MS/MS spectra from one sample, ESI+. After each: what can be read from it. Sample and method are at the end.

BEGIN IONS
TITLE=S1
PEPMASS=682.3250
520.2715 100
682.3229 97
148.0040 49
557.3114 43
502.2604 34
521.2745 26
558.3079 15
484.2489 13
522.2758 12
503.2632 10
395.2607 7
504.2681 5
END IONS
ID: C32H53NNaO11S+; most likely C32H53NO11S as [M+Na]+. No structure assigned. Likely class: Steroids and steroid derivatives. Retention time: 4.7 min.
Chance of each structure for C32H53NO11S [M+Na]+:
- CC(CCC(=O)NCCS(=O)(=O)O)C1CCC2C3C(=O)CC4CC(OC5OC(CO)C(O)C(O)C5O)CCC4(C)C3CCC12C (in silico) 0.14
- CC(CCC(=O)NCCS(=O)(=O)O)C1CCC2C3C(OC4OC(CO)C(O)C(O)C4O)CC4CC(=O)CCC4(C)C3CCC12C (in silico) 0.04
- other 0.82
Peak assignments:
- 484.2489 C26H39NNaO4S+
- 502.2604 C26H41NNaO5S+
- 520.2715 C26H43NNaO6S+
- 557.3114 C27H50NaO8S+
- 682.3229 precursor

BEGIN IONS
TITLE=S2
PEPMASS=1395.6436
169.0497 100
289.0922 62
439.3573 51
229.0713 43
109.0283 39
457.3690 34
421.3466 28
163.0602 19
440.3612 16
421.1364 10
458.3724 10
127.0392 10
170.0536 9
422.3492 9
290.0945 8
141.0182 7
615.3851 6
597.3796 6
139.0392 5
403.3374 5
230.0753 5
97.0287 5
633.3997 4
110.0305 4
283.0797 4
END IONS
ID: Low-mass fragments fit 169.0497 C8H9O4+, 163.0602 C6H11O5+, 141.0182 C6H5O4+, 139.0392 C7H7O3+, 127.0392 C6H7O3+, 109.0283 C6H5O2+. Often a marker: 163.0602 (hexose oxonium); isomers are possible. Retention time: 4.8 min.

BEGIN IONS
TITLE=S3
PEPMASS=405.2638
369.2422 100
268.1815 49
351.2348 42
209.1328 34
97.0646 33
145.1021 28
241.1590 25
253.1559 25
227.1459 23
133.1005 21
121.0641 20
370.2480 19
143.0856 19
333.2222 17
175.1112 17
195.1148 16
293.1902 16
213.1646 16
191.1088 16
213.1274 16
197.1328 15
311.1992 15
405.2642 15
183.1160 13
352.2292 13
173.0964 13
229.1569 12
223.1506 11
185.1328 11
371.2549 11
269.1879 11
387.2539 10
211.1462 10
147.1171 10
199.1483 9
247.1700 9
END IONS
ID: Tentatively 7alpha,12alpha-dihydroxy-3-oxochol-4-en-24-oate, CC(CCC(=O)O)C1CCC2C3C(O)CC4=CC(=O)CCC4(C)C3CC(O)C12C or a related isomer (C24H36O5, [M+H]+). Likely class: Steroids and steroid derivatives. Retention time: 4.9 min.
Chance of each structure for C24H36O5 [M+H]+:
- 7alpha,12alpha-dihydroxy-3-oxochol-4-en-24-oate, CC(CCC(=O)O)C1CCC2C3C(O)CC4=CC(=O)CCC4(C)C3CC(O)C12C 0.36
- 3alpha,12alpha-Dihydroxy-6-oxo-5beta-chol-7-en-24-oic Acid, CC(CCC(=O)O)C1CCC2C3=CC(=O)C4CC(O)CCC4(C)C3CC(O)C21C 0.12
- other 0.52
Peak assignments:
- 97.0646 C6H9O+
- 121.0641 C8H9O+
- 133.1005 C10H13+
- 143.0856 C11H11+
- 145.1021 C11H13+
- 147.1171 C11H15+
- 173.0964 C12H13O+
- 175.1112 C12H15O+
- 185.1328 C14H17+
- 197.1328 C15H17+
- 199.1483 C15H19+
- 209.1328 C16H17+
- 213.1274 C15H17O+
- 213.1646 C16H21+
- 241.1590 C17H21O+
- 247.1700 C16H23O2+
- 268.1815 C19H24O+•
- 293.1902 C21H25O+
- 333.2222 C24H29O+
- 369.2422 C24H33O3+
- 387.2539 C24H35O4+
- 405.2642 precursor

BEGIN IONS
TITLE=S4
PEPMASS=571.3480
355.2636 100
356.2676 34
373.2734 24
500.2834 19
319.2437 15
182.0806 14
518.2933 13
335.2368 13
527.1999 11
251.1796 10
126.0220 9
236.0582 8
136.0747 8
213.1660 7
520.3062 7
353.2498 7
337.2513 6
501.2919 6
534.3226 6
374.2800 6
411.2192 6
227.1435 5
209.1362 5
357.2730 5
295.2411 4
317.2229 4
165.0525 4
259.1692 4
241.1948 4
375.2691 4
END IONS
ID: C30H51O10+; most likely C30H50O10 as [M+H]+. No structure assigned. Much of the strong signal is not assigned to this ion. Retention time: 4.9 min.

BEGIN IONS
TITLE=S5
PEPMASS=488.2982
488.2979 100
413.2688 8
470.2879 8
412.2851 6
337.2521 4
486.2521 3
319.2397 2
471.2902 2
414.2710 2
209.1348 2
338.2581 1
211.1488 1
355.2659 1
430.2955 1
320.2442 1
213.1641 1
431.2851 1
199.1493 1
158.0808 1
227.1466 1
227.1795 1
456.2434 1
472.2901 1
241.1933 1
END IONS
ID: Tentatively glycocholic acid, CC(CCC(=O)NCC(=O)O)C1CCC2C3C(O)CC4CC(O)CCC4(C)C3CC(O)C12C (C26H43NO6, [M+Na]+). Likely class: Steroids and steroid derivatives. Retention time: 4.9 min.
Chance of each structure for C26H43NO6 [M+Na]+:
- glycocholic acid, CC(CCC(=O)NCC(=O)O)C1CCC2C3C(O)CC4CC(O)CCC4(C)C3CC(O)C12C 0.63
- CC(CCC(=O)NCC(=O)O)C1CCC2C3(O)CCC4CC(O)CCC4(C)C3CC(O)C12C 0.04
- other 0.33
Peak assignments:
- 158.0808 C7H12NO3+
- 199.1493 C15H19+
- 211.1488 C16H19+
- 213.1641 C16H21+
- 227.1795 C17H23+
- 337.2521 C24H33O+
- 412.2851 C26H38NO3+
- 413.2688 C26H37O4+
- 430.2955 C26H40NO4+
- 470.2879 C26H41NNaO5+
- 488.2979 precursor

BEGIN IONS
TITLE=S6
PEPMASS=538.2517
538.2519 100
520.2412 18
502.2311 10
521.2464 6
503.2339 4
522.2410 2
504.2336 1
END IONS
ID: Best ion formula, uncertain: C30H34F2N3O4+. A better scan would help confirm this. Retention time: 5.2 min.
Chance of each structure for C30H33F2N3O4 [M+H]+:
- CC(C)(O)c1ccc(CN2CCC(c3ccc4ncc(C5CCC(=O)NC5=O)cc4c3F)C(C)(O)C2)cc1F 0.18
- Cc1cccc(C(F)F)c1Oc1ccc(C(C)(C)O)cc1-c1cn(C)c(=O)c2[nH]c(C(=O)NC(C)(C)C)cc12 0.07
- Cc1cc(F)cc(C)c1Oc1ccc(C(C)(O)CF)cc1-c1cn(C)c(=O)c2[nH]c(C(=O)NC(C)(C)C)cc12 0.03
- other 0.72
Peak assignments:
- 502.2311 C30H30F2N3O2+
- 520.2412 C30H32F2N3O3+
- 538.2519 precursor

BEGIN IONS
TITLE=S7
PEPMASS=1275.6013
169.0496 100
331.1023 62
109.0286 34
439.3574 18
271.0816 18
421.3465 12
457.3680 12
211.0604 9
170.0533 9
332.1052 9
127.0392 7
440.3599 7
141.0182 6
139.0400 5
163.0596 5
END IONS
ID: [M+H]+ of C61H94O28; probably Soyasaponin Af, CC(=O)OCC1OC(OC2C(O)COC(OC3C(O)C(C)(C)CC4C5=CCC6C7(C)CCC(OC8OC(C(=O)O)C(O)C(O)C8OC8OC(CO)C(O)C(O)C8O)C(C)(CO)C7CCC6(C)C5(C)CCC43C)C2O)C(OC(C)=O)C(OC(C)=O)C1OC(C)=O or a near isomer. Likely class: Organooxygen compounds. Retention time: 5.2 min.
Chance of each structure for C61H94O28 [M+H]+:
- Soyasaponin Af, CC(=O)OCC1OC(OC2C(O)COC(OC3C(O)C(C)(C)CC4C5=CCC6C7(C)CCC(OC8OC(C(=O)O)C(O)C(O)C8OC8OC(CO)C(O)C(O)C8O)C(C)(CO)C7CCC6(C)C5(C)CCC43C)C2O)C(OC(C)=O)C(OC(C)=O)C1OC(C)=O 0.78
- other 0.22
Peak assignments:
- 109.0286 C6H5O2+
- 127.0392 C6H7O3+
- 139.0400 C7H7O3+
- 141.0182 C6H5O4+
- 163.0596 C6H11O5+
- 169.0496 C8H9O4+
- 211.0604 C10H11O5+
- 271.0816 C12H15O7+
- 331.1023 C14H19O9+
- 421.3465 C30H45O+
- 439.3574 C30H47O2+
- 457.3680 C30H49O3+

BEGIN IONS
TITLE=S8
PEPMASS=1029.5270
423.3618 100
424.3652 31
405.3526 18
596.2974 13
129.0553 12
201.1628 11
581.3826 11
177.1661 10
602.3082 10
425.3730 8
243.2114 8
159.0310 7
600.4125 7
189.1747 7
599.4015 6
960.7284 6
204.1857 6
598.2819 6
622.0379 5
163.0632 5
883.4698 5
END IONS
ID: [M+H]+ of C51H80O21; probably Pisumsaponin I, CC1OC(OC2C(OC3C(OC4CCC5(C)C(CCC6(C)C5CC=C5C7CC(C)(C)CC(OC(=O)CC(=O)O)C7(C)CCC56C)C4(C)CO)OC(C(=O)O)C(O)C3O)OC(CO)C(O)C2O)C(O)C(O)C1O or a near isomer. Likely class: Prenol lipids. Retention time: 5.2 min.
Chance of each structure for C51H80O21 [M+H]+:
- 3-(4'O-Malonyl)Rha(1-2)Gal(1-2)GluA-Soyasaponenol B( NMR), CC1OC(OC2C(OC3C(OC4CCC5(C)C(CCC6(C)C5CC=C5C7CC(C)(C)CC(O)C7(C)CCC56C)C4(C)CO)OC(C(=O)O)C(O)C3O)OC(CO)C(O)C2O)C(O)C(O)C1OC(=O)CC(=O)O 0.30
- Pisumsaponin I, CC1OC(OC2C(OC3C(OC4CCC5(C)C(CCC6(C)C5CC=C5C7CC(C)(C)CC(OC(=O)CC(=O)O)C7(C)CCC56C)C4(C)CO)OC(C(=O)O)C(O)C3O)OC(CO)C(O)C2O)C(O)C(O)C1O 0.15
- other 0.55
Peak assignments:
- 129.0553 C6H9O3+
- 243.2114 C18H27+
- 405.3526 C30H45+
- 423.3618 C30H47O+
- 581.3826 C36H53O6+
- 596.2974 C34H44O9+•
- 599.4015 C29H59O12+
- 602.3082 C33H46O10+•
- 883.4698 C45H71O17+

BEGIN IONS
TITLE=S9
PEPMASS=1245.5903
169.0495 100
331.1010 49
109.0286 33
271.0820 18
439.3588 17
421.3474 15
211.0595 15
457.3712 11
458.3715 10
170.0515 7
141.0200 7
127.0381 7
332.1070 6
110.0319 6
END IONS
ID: Tentatively Soyasaponin Ah, CC(=O)OCC1OC(OC2C(O)COC(OC3C(O)C(C)(C)CC4C5=CCC6C7(C)CCC(OC8OC(C(=O)O)C(O)C(O)C8OC8OCC(O)C(O)C8O)C(C)(CO)C7CCC6(C)C5(C)CCC43C)C2O)C(OC(C)=O)C(OC(C)=O)C1OC(C)=O or a related isomer (C60H92O27, [M+H]+). Retention time: 5.3 min.
Chance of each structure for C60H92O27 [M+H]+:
- Soyasaponin Ah, CC(=O)OCC1OC(OC2C(O)COC(OC3C(O)C(C)(C)CC4C5=CCC6C7(C)CCC(OC8OC(C(=O)O)C(O)C(O)C8OC8OCC(O)C(O)C8O)C(C)(CO)C7CCC6(C)C5(C)CCC43C)C2O)C(OC(C)=O)C(OC(C)=O)C1OC(C)=O 0.69
- other 0.31
Peak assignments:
- 109.0286 C6H5O2+
- 127.0381 C6H7O3+
- 169.0495 C8H9O4+
- 211.0595 C10H11O5+
- 271.0820 C12H15O7+
- 421.3474 C30H45O+
- 439.3588 C30H47O2+

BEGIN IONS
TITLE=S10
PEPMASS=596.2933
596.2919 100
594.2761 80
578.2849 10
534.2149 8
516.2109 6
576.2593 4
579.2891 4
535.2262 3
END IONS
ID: Best ion formula, uncertain: C26H46NO14+. A better scan would help confirm this. Retention time: 5.3 min.

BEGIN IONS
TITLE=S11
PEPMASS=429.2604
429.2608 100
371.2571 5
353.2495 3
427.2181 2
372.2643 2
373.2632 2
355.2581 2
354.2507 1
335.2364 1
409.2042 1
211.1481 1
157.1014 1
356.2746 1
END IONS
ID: Tentatively 7-Ketodeoxycholic acid, CC(CCC(=O)O)C1CCC2C3C(=O)CC4CC(O)CCC4(C)C3CC(O)C12C (C24H38O5, [M+Na]+). Retention time: 5.3 min.

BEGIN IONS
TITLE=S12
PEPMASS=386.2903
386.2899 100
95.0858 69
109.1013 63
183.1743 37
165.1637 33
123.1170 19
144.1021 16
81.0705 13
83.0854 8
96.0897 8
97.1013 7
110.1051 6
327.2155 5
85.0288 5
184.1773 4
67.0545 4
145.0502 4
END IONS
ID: C21H40NO5+; most likely C21H39NO5 as [M+H]+. No structure assigned. Retention time: 5.4 min.
Peak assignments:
- 67.0545 C5H7+
- 81.0705 C6H9+
- 83.0854 C6H11+
- 85.0288 C4H5O2+
- 95.0858 C7H11+
- 97.1013 C7H13+
- 109.1013 C8H13+
- 123.1170 C9H15+
- 144.1021 C7H14NO2+
- 145.0502 C6H9O4+
- 165.1637 C12H21+
- 183.1743 C12H23O+
- 386.2899 precursor

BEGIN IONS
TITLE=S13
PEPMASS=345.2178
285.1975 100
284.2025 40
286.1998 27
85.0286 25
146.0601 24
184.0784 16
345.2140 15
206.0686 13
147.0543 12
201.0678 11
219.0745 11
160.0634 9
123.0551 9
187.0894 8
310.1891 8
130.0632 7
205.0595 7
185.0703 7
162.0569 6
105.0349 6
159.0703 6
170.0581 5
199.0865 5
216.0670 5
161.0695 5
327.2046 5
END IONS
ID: C20H29N2O3+; most likely C20H28N2O3 as [M+H]+. No structure assigned. Retention time: 5.5 min.

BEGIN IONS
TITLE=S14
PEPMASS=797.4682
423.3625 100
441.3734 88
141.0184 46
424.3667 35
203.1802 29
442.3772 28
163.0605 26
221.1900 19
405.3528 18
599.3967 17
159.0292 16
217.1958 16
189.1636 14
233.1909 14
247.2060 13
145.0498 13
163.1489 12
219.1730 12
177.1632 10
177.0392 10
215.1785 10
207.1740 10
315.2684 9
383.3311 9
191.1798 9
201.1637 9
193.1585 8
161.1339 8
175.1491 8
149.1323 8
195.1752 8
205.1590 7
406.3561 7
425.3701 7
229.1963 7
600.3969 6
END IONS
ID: Tentatively Soyasaponin III, CC1(C)CC(O)C2(C)CCC3(C)C(=CCC4C5(C)CCC(OC6OC(C(=O)O)C(O)C(O)C6OC6OC(CO)C(O)C(O)C6O)C(C)(CO)C5CCC43C)C2C1 or a related isomer (C42H68O14, [M+H]+). Likely class: Prenol lipids. Retention time: 5.5 min.
Chance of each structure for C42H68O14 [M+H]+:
- Soyasaponin III, CC1(C)CC(O)C2(C)CCC3(C)C(=CCC4C5(C)CCC(OC6OC(C(=O)O)C(O)C(O)C6OC6OC(CO)C(O)C(O)C6O)C(C)(CO)C5CCC43C)C2C1 0.69
- CC1(C)CC2C3=CCC4C5(C)CCC(OC6OC(C(=O)O)C(O)C(O)C6OC6OC(CO)C(O)C(O)C6O)C(C)(CO)C5CCC4(C)C3(C)CCC2(C)CC1O 0.07
- other 0.24
Peak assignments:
- 141.0184 C6H5O4+
- 145.0498 C6H9O4+
- 149.1323 C11H17+
- 159.0292 C6H7O5+
- 163.0605 C6H11O5+
- 163.1489 C12H19+
- 175.1491 C13H19+
- 177.0392 C6H9O6+
- 177.1632 C13H21+
- 189.1636 C14H21+
- 191.1798 C14H23+
- 193.1585 C13H21O+
- 195.1752 C13H23O+
- 201.1637 C15H21+
- 203.1802 C15H23+
- 205.1590 C14H21O+
- 207.1740 C14H23O+
- 217.1958 C16H25+
- 221.1900 C15H25O+
- 233.1909 C16H25O+
- 247.2060 C17H27O+
- 315.2684 C22H35O+
- 383.3311 C27H43O+
- 405.3528 C30H45+
- 423.3625 C30H47O+
- 441.3734 C30H49O2+
- 599.3967 C36H55O7+

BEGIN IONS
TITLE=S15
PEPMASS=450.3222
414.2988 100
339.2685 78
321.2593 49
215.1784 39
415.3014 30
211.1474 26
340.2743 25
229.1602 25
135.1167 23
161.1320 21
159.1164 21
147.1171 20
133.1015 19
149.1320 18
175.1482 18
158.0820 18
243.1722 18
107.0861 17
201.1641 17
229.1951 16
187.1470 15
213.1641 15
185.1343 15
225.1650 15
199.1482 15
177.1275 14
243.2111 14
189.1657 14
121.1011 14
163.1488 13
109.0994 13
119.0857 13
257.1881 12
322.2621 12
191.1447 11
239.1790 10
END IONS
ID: Ion formula C26H44NO5+; adduct and structure open. Likely class: Steroids and steroid derivatives. Retention time: 5.5 min.
Peak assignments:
- 107.0861 C8H11+
- 119.0857 C9H11+
- 121.1011 C9H13+
- 133.1015 C10H13+
- 135.1167 C10H15+
- 147.1171 C11H15+
- 149.1320 C11H17+
- 158.0820 C7H12NO3+
- 159.1164 C12H15+
- 161.1320 C12H17+
- 163.1488 C12H19+
- 175.1482 C13H19+
- 177.1275 C12H17O+
- 199.1482 C15H19+
- 201.1641 C15H21+
- 211.1474 C16H19+
- 213.1641 C16H21+
- 229.1951 C17H25+
- 239.1790 C18H23+
- 243.2111 C18H27+
- 339.2685 C24H35O+

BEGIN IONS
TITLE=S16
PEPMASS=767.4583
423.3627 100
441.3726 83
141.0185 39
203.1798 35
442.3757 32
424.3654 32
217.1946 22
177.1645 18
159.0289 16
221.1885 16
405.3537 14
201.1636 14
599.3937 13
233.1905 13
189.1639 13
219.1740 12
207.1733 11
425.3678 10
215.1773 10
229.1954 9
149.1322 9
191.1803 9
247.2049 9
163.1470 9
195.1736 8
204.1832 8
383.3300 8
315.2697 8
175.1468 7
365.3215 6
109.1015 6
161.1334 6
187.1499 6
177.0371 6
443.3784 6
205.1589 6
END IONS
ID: [M+H]+ of C41H66O13; probably Soyasaponin IV, CC1(C)CC(O)C2(C)CCC3(C)C(=CCC4C5(C)CCC(OC6OC(C(=O)O)C(O)C(O)C6OC6OCC(O)C(O)C6O)C(C)(CO)C5CCC43C)C2C1 or a near isomer. Retention time: 5.6 min.
Chance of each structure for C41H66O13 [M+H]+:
- Soyasaponin IV, CC1(C)CC(O)C2(C)CCC3(C)C(=CCC4C5(C)CCC(OC6OC(C(=O)O)C(O)C(O)C6OC6OCC(O)C(O)C6O)C(C)(CO)C5CCC43C)C2C1 0.31
- CC1(C)CC(O)C2(C)CCC3(C)C(=CCC4C5(C)CCC(OC6OC(C(=O)O)C(O)C(O)C6OC6OC(CO)C(O)C6O)C(C)(CO)C5CCC43C)C2C1 0.05
- other 0.64
Peak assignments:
- 109.1015 C8H13+
- 141.0185 C6H5O4+
- 149.1322 C11H17+
- 159.0289 C6H7O5+
- 161.1334 C12H17+
- 177.1645 C13H21+
- 189.1639 C14H21+
- 191.1803 C14H23+
- 195.1736 C13H23O+
- 201.1636 C15H21+
- 203.1798 C15H23+
- 205.1589 C14H21O+
- 217.1946 C16H25+
- 219.1740 C15H23O+
- 229.1954 C17H25+
- 233.1905 C16H25O+
- 365.3215 C27H41+
- 383.3300 C27H43O+
- 423.3627 C30H47O+
- 441.3726 C30H49O2+
- 599.3937 C36H55O7+

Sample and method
Organism or sample type: Acinonyx jubatus
Mass spectrometer: maXis
Study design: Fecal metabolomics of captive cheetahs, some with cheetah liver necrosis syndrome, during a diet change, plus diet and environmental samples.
Sample: material: feces; treatment: pre-transition diet; health: healthy
Study: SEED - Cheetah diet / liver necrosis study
